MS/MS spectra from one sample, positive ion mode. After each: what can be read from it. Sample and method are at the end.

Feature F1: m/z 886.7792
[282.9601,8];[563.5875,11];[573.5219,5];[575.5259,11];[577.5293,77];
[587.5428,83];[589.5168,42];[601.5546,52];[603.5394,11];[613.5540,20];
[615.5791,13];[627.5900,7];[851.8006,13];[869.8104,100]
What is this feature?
Composition C56H104NO6+; not identified further. Eluted at 67.2 min.

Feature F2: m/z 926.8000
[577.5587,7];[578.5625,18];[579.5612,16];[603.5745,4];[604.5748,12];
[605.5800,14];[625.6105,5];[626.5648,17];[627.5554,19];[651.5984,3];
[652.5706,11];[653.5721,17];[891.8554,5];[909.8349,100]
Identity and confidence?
Ion formula probably C59H106NO6+. What was isolated is the M+2 isotope of that ion. Eluted at 67.3 min.

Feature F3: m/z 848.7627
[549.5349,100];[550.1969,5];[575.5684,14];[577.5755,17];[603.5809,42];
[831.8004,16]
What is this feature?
Ion formula probably C53H102NO6+. A better scan would help confirm this. Eluted at 67.3 min.

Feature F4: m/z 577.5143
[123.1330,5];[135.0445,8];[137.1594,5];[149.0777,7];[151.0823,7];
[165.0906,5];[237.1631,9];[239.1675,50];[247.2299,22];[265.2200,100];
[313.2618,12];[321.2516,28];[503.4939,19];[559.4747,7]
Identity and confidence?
Composition C37H69O4+; not identified further. A better scan would help confirm this. Eluted at 67.3 min.

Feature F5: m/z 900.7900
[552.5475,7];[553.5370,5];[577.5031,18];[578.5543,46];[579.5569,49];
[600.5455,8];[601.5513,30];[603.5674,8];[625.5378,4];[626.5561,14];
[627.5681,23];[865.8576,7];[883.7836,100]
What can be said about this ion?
Ion formula probably C57H106NO6+. A better scan would help confirm this. Eluted at 67.4 min.

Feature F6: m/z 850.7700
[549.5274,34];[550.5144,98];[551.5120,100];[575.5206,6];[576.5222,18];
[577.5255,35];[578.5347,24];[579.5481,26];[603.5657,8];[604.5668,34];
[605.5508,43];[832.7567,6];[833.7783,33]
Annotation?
Composition C53H102NO6+; not identified further. What was isolated is the M+2 isotope of that ion. Eluted at 67.4 min.

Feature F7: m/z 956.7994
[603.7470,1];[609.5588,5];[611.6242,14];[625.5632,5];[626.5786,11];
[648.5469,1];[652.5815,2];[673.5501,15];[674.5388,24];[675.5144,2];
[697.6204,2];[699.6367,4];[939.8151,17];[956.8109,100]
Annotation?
Ion formula probably C63H106NO5+. A better scan would help confirm this. Eluted at 67.4 min.

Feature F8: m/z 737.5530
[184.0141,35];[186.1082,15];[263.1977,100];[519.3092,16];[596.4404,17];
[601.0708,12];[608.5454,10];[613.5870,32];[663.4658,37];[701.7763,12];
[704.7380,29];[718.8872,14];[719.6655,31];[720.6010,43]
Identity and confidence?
Ion formula probably C42H78N2O6P+. A better scan would help confirm this. Eluted at 67.5 min.

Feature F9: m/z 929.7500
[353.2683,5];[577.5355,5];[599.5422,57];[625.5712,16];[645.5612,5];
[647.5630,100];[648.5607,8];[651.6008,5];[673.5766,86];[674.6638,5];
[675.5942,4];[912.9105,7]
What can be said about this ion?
Composition C59H102NaO6+; not identified further. A better scan would help confirm this. Eluted at 67.5 min.

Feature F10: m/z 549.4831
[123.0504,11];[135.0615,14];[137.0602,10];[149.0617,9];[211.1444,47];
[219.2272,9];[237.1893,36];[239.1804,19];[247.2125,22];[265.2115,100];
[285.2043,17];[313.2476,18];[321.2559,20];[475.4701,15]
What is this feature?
Ion formula probably C35H65O4+. A better scan would help confirm this. Eluted at 67.5 min.

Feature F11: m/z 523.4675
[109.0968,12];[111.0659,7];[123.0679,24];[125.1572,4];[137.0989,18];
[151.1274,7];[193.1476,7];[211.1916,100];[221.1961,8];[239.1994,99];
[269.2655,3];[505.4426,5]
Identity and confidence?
Composition C33H63O4+; not identified further. A better scan would help confirm this. Eluted at 67.7 min.

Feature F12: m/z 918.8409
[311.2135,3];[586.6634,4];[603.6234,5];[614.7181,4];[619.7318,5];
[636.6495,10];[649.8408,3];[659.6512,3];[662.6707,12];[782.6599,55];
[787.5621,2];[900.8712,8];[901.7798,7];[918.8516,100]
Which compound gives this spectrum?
Ion formula probably C58H112NO6+. Eluted at 67.7 min.

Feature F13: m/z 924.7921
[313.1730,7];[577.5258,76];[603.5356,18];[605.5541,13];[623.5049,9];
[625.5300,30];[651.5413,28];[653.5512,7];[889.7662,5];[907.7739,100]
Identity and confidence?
Ion formula probably C59H106NO6+. A better scan would help confirm this. Eluted at 67.8 min.

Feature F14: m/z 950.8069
[313.2255,5];[339.2188,4];[577.5311,22] "C41H69O+";[603.5689,86] "C43H73N+•";[605.6119,3];
[629.5883,5];[631.5929,5];[649.5612,12] "C40H75NO5+•";[651.5513,39] "C40H75O6+";[653.5572,8];
[677.6068,10] "C46H79NO2+•";[915.7953,5];[933.8183,100];[934.5383,4]
What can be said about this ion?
Composition C61H108NO6+; not identified further. A better scan would help confirm this. Confidence 0.97. Eluted at 67.8 min.

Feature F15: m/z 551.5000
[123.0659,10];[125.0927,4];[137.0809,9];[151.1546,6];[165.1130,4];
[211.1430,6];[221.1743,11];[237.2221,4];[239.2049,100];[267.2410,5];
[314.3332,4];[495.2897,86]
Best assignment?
Ion formula probably C35H67O4+. A better scan would help confirm this. Eluted at 68.0 min.

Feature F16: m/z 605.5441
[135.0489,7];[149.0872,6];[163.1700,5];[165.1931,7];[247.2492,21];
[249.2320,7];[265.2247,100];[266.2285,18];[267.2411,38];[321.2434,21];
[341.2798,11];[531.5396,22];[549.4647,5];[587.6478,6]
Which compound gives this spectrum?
Ion formula probably C39H73O4+. A better scan would help confirm this. Eluted at 68.0 min.

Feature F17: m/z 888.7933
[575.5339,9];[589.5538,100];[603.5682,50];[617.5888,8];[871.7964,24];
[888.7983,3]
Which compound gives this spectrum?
Ion formula probably C56H106NO6+. A better scan would help confirm this. Eluted at 68.1 min.

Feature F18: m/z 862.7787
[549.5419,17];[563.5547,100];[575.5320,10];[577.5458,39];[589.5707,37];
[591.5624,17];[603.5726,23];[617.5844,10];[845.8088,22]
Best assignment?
Composition C54H104NO6+; not identified further. A better scan would help confirm this. Eluted at 68.1 min.

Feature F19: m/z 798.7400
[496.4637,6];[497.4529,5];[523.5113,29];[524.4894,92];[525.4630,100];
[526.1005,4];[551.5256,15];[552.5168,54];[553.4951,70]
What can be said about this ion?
Ion formula probably C49H98NO6+. What was isolated is the M+2 isotope of that ion. Eluted at 68.1 min.

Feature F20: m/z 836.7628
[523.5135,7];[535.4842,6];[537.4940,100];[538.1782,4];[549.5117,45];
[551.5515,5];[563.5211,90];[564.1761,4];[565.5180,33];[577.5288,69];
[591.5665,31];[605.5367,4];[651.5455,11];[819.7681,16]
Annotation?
Composition C52H102NO6+; not identified further. A better scan would help confirm this. Eluted at 68.1 min.

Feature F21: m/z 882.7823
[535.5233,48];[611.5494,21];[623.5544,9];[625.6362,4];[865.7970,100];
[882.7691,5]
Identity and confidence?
Ion formula probably C57H104NO5+. A better scan would help confirm this. Some main peaks are unassigned, so the spectrum may be mixed. Eluted at 68.2 min.

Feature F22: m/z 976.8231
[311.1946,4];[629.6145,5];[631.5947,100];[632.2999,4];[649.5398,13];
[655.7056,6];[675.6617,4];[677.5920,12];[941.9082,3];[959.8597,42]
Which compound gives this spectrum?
Ion formula probably C63H110NO6+. A better scan would help confirm this. Eluted at 68.2 min.

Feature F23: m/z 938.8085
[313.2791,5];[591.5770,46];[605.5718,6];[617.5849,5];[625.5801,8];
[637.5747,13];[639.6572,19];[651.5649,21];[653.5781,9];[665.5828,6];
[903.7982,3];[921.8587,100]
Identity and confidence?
Ion formula probably C60H108NO6+. Eluted at 68.3 min.

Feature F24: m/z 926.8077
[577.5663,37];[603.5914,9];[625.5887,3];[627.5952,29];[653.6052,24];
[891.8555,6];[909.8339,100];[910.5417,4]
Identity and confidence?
Ion formula probably C59H108NO6+. A better scan would help confirm this. Some main peaks are unassigned, so the spectrum may be mixed. Eluted at 68.3 min.

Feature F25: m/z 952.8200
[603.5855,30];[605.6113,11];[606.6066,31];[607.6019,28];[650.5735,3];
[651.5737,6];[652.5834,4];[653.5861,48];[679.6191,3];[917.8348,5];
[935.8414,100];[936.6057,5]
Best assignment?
Ion formula probably C61H110NO6+. A better scan would help confirm this. Eluted at 68.3 min.

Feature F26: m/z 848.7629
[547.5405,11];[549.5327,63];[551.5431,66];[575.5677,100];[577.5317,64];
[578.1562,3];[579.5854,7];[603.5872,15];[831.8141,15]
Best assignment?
Composition C53H102NO6+; not identified further. A better scan would help confirm this. Eluted at 68.4 min.

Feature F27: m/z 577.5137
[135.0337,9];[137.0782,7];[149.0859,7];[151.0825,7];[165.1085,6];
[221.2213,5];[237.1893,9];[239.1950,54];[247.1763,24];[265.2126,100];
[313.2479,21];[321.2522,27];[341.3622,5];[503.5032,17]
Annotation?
Ion formula probably C37H69O4+. A better scan would help confirm this. Eluted at 68.4 min.

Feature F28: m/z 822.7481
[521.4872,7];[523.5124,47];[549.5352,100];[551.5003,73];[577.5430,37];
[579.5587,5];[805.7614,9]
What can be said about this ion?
Ion formula probably C51H100NO6+. Eluted at 68.4 min.

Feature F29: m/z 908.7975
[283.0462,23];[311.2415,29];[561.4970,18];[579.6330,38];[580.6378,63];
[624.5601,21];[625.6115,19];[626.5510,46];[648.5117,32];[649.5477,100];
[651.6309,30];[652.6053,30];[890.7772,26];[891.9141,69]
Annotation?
Ion formula probably C59H106NO5+. A better scan would help confirm this. Eluted at 68.5 min.

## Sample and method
Sample origin: Homo sapiens
Instrument: LTQ Orbitrap Velos
Preparation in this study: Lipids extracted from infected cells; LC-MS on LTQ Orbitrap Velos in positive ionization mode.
Strain: 2B4
Material: cells
Dose: MOI 5
Time: 36 h post-infection
Method: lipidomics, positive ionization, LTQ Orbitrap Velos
Treatment: mock infection
Data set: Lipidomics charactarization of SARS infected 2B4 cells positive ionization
